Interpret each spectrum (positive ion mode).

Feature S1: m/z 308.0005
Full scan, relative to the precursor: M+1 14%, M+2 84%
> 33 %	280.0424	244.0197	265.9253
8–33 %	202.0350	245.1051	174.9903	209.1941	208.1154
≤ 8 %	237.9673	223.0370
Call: Likely inorganic or metal-containing ion. A better scan would help confirm this. Confidence 0.78. Retention 246 s. Collision energy 35.

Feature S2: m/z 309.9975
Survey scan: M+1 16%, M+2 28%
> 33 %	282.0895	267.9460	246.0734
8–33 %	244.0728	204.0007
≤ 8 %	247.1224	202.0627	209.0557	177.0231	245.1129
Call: Likely inorganic or metal-containing ion. A better scan would help confirm this. Confidence 0.78. Retention 246 s. Collision energy 35.

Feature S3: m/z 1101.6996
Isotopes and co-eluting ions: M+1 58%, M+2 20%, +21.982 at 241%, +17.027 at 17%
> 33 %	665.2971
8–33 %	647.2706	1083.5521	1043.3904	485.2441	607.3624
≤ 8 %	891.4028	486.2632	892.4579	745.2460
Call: Best ion formula, uncertain: C60H93N8O11+. Confidence 0.70. Retention 247 s. Collision energy 35.
Structure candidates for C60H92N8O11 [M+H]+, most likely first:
- Aureobasidin A, CCC(C)C1NC(=O)C2CCCN2C(=O)C(Cc2ccccc2)N(C)C(=O)C(Cc2ccccc2)NC(=O)C(C(C)C)N(C)C(=O)C(C(C)CC)OC(=O)C(C(C)(C)O)N(C)C(=O)C(CC(C)C)NC(=O)C(C(C)C)N(C)C1=O: 29%
- other: 71%

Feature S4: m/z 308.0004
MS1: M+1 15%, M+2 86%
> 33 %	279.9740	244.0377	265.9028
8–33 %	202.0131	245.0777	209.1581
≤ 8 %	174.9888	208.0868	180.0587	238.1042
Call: Likely inorganic or metal-containing ion. A better scan would help confirm this. Confidence 0.78. Retention 248 s. Collision energy 35.

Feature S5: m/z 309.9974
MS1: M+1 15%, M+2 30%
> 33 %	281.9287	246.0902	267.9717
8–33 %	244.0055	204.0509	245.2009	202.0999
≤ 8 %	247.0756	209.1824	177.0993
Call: Likely inorganic or metal-containing ion. A better scan would help confirm this. Confidence 0.78. Retention 248 s. Collision energy 35.

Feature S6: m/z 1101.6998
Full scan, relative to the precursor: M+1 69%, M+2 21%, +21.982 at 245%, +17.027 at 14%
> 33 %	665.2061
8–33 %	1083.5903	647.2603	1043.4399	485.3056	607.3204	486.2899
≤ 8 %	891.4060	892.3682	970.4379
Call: [M+H]+ of C60H92N8O11; a weak lead is Aureobasidin A, CCC(C)C1NC(=O)C2CCCN2C(=O)C(Cc2ccccc2)N(C)C(=O)C(Cc2ccccc2)NC(=O)C(C(C)C)N(C)C(=O)C(C(C)CC)OC(=O)C(C(C)(C)O)N(C)C(=O)C(CC(C)C)NC(=O)C(C(C)C)N(C)C1=O or something close to it. Confidence 0.56. Retention 248 s. Collision energy 35.
Structure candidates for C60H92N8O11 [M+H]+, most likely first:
- Aureobasidin A, CCC(C)C1NC(=O)C2CCCN2C(=O)C(Cc2ccccc2)N(C)C(=O)C(Cc2ccccc2)NC(=O)C(C(C)C)N(C)C(=O)C(C(C)CC)OC(=O)C(C(C)(C)O)N(C)C(=O)C(CC(C)C)NC(=O)C(C(C)C)N(C)C1=O: 56%
- other: 44%

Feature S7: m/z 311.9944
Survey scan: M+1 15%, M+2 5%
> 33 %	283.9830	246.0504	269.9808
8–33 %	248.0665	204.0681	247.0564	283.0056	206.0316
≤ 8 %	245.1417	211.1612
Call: Likely metal adduct ion. A better scan would help confirm this. Confidence 0.69. Retention 249 s. Collision energy 35.

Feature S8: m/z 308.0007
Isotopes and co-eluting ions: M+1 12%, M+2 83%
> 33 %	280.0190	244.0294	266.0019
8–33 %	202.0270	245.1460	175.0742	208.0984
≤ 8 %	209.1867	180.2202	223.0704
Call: Likely inorganic or metal-containing ion. A better scan would help confirm this. Confidence 0.78. Retention 250 s. Collision energy 35.

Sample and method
Study organism: Brassica oleracea var. capitata
Instrument: LTQ-FT (Thermo Fisher Scientific)
Sample metadata: organism: Brassica oleracea var. capitata; tissue: leaf; cultivar: T-767
Title: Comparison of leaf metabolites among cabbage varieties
